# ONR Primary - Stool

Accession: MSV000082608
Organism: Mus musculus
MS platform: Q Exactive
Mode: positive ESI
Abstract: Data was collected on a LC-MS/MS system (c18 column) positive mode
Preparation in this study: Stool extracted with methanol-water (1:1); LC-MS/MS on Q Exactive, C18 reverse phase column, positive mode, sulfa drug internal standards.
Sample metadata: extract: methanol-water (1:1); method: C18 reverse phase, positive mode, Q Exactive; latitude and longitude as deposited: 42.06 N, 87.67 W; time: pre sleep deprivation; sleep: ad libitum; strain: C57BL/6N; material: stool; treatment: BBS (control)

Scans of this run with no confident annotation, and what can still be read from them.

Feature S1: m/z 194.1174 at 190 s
[58.0656,249] C3H8N+|[71.9520,18]|[81.0336,21]|[81.0698,16]|[93.0699,24]|[95.0853,15]|[105.0695,20]|[107.0488,24]|[111.9680,21]|[119.0852,18]|[121.1003,15]|[133.1006,25]|[135.0439,716] C8H7O2+|[135.0801,15]|[147.1165,44]|[175.1115,21]|[194.1173,1000] C11H16NO2+ (precursor)
ID: Tentatively (4-carboxyphenyl)methyl-trimethylazanium, C[N+](C)(C)Cc1ccc(C(=O)O)cc1 or a related isomer (C11H16NO2, [M]+). Confidence 0.52.
Ranked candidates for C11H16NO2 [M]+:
- (4-carboxyphenyl)methyl-trimethylazanium, C[N+](C)(C)Cc1ccc(C(=O)O)cc1 (49%)
- (3-carboxyphenyl)methyl-trimethylazanium, C[N+](C)(C)Cc1cccc(C(=O)O)c1 (6%)
- other (45%)

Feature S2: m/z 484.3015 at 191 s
[70.0652,51] C4H8N+|[84.0807,82] C5H10N+|[110.0712,701] C5H8N3+|[112.0868,42] C5H10N3+|[116.0709,38] C5H10NO2+|[156.0764,453] C6H10N3O2+|[236.1762,60] C13H22N3O+|[356.3150,40] C21H42NO3+|[438.2933,63]|[465.0877,47]|[484.3016,1000] C24H42N3O7+ (precursor)
ID: Likely formula C24H41N3O7 ([M+H]+, ion C24H42N3O7+). Likely class: Carboxylic acids and derivatives. Confidence 0.81.
Ranked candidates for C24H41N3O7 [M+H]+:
- CC(CCCCCCCCCC(=O)NC(Cc1cnc[nH]1)C(=O)O)OC1OC(C)C(O)CC1O (in silico) (11%)
- other (89%)

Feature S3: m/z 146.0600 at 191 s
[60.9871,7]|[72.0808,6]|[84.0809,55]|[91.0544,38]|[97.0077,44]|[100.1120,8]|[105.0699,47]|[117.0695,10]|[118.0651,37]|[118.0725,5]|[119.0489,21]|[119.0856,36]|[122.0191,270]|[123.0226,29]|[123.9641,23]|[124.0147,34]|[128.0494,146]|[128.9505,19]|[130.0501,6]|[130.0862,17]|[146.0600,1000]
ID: The ion is C9H8NO+.

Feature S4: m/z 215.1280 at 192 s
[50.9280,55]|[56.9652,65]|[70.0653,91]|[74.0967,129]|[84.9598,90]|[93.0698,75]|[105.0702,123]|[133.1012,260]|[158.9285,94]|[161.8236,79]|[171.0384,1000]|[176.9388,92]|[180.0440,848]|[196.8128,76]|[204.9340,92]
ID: Tentative composition C11H19O4+. This scan alone may not settle the call. Much of the strong signal is not assigned to this ion.

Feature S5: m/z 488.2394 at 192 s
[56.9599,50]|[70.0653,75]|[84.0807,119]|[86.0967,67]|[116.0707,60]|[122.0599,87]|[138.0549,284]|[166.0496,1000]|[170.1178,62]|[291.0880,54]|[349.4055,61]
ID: Low-mass fragments fit 170.1178 C9H16NO2+, 138.0549 C7H8NO2+, 122.0599 C7H8NO+, 116.0707 C5H10NO2+, 86.0967 C5H12N+, 84.0807 C5H10N+, 70.0653 C4H8N+.

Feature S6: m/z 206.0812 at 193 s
[56.9650,34]|[79.0545,38]|[84.9849,39]|[107.0491,67] C7H7O+|[109.1001,50]|[116.0529,48]|[117.0697,51] C9H9+|[119.0491,50] C8H7O+|[131.0856,54] C10H11+|[145.1014,162]|[146.0598,1000] C9H8NO+|[147.0800,78] C10H11O+|[159.1172,97]|[162.0920,43] C10H12NO+|[174.0553,171] C10H8NO2+|[187.1122,49]|[187.1467,49]|[189.1265,51]
ID: Likely formula C11H11NO3 ([M+H]+, ion C11H12NO3+). Confidence 0.82.

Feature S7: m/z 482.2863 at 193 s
[55.0547,45] C4H7+|[70.0654,89] C4H8N+|[91.9149,50]|[110.0713,538] C5H8N3+|[156.0769,350] C6H10N3O2+|[283.3060,57]|[298.1149,51]|[376.7889,59]|[385.6709,60]|[436.2791,100] C23H38N3O5+|[456.2548,66]|[482.2853,1000] C24H40N3O7+ (precursor)
ID: Likely formula C24H39N3O7 ([M+H]+, ion C24H40N3O7+). Confidence 0.76.

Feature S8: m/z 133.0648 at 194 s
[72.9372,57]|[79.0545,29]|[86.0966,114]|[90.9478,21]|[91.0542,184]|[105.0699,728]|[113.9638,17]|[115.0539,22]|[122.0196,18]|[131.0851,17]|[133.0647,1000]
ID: Losses from the precursor: CO to 105.0699, C2H2O to 91.0542. Low-mass fragments fit 105.0699 C8H9+, 91.0542 C7H7+, 86.0966 C5H12N+. Commonly read as 91.0542 (benzyl or tropylium), 86.0966 (leucine or isoleucine immonium), though other structures fit.

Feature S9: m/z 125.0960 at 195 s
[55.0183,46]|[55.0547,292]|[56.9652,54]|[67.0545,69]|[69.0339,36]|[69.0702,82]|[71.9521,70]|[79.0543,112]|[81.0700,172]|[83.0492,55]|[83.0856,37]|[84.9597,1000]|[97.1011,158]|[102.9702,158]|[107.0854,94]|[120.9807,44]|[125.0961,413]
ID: Likely formula C8H12O ([M+H]+, ion C8H13O+). Much of the strong signal is not assigned to this ion.

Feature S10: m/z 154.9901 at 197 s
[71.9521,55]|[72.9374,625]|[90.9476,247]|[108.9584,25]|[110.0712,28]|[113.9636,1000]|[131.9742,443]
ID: Reads as inorganic or metal-containing ion. Confidence 0.80.

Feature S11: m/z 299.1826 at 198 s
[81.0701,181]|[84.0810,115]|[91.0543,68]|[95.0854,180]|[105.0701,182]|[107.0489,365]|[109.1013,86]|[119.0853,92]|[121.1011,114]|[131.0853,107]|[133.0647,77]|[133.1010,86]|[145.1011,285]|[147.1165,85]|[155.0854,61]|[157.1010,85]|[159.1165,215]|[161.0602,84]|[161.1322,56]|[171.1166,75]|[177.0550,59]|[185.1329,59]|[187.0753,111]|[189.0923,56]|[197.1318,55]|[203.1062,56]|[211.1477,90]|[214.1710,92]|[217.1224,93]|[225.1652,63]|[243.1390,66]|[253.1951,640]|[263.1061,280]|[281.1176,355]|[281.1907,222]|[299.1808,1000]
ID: Low-mass fragments fit 171.1166 C13H15+, 161.1322 C12H17+, 159.1165 C12H15+, 157.1010 C12H13+, 155.0854 C12H11+, 147.1165 C11H15+, 145.1011 C11H13+, 133.1010 C10H13+, 131.0853 C10H11+, 121.1011 C9H13+, 119.0853 C9H11+, 109.1013 C8H13+, 105.0701 C8H9+, 95.0854 C7H11+, 91.0543 C7H7+, 84.0810 C5H10N+, 81.0701 C6H9+. Commonly read as 84.0810 (lysine or pipecolate immonium), though other structures fit.

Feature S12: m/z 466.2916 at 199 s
[51.9660,85]|[70.0652,77] C4H8N+|[84.0808,92] C5H10N+|[86.0963,86] C5H12N+|[95.0604,70] C5H7N2+|[96.8647,57]|[107.0859,74] C8H11+|[110.0713,1000] C5H8N3+|[131.0585,78]|[156.0767,855] C6H10N3O2+|[205.1980,65]|[466.2935,684] C24H40N3O6+ (precursor)
ID: Tentative composition C24H40N3O6+. Confidence 0.64.

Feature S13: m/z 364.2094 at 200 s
[84.0810,61] C5H10N+|[111.0442,38] C6H7O2+|[251.1252,56] C12H20NaO4+|[345.2171,38]|[346.1981,386] C18H29NNaO4+|[364.2103,1000] C18H31NNaO5+ (precursor)
ID: Tentative composition C18H31NNaO5+. Confidence 0.54.

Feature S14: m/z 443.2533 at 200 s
[58.0655,23]|[70.0654,34]|[84.0809,23]|[86.0963,23]|[107.0493,216] C7H7O+|[116.1072,41] C6H14NO+|[118.0865,34]|[120.0803,44] C8H10N+|[130.1225,487] C7H16NO+|[136.0757,33]|[149.0600,25]|[166.0861,113] C9H12NO2+|[206.1175,1000] C12H16NO2+|[207.1195,24]|[277.1910,217] C16H25N2O2+|[278.1739,187] C16H24NO3+|[295.2008,257] C16H27N2O3+|[296.2042,29]|[443.2532,177] C25H35N2O5+ (precursor)
ID: Likely formula C25H34N2O5 ([M+H]+, ion C25H35N2O5+). Confidence 0.81.
Ranked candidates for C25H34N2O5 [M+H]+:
- O=C(CCc1ccc(O)cc1)NCCCN(CCCCO)C(=O)CCc1ccc(O)cc1 (in silico) (18%)
- other (82%)

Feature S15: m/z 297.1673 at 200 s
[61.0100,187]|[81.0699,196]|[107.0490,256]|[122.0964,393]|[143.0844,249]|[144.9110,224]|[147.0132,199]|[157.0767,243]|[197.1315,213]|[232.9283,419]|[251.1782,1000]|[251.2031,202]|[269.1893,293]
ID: Reads as inorganic or metal-containing ion. This scan alone may not settle the call. Confidence 0.78.

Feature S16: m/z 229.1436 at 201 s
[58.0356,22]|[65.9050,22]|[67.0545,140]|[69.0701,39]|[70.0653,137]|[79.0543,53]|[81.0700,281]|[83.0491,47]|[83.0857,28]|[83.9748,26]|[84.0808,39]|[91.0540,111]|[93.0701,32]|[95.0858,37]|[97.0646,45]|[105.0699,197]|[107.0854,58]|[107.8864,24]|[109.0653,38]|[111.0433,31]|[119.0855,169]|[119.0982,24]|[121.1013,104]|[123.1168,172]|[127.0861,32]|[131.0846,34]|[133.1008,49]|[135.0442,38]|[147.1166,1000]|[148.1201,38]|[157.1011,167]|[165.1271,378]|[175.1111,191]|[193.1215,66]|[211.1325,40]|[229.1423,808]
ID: Losses from the precursor: 3 H2O to 175.1111, CH2O2 + H2O to 165.1271. Low-mass fragments fit 123.1168 C9H15+, 121.1013 C9H13+, 107.0854 C8H11+, 81.0700 C6H9+, 79.0543 C6H7+, 70.0653 C4H8N+, 67.0545 C5H7+.
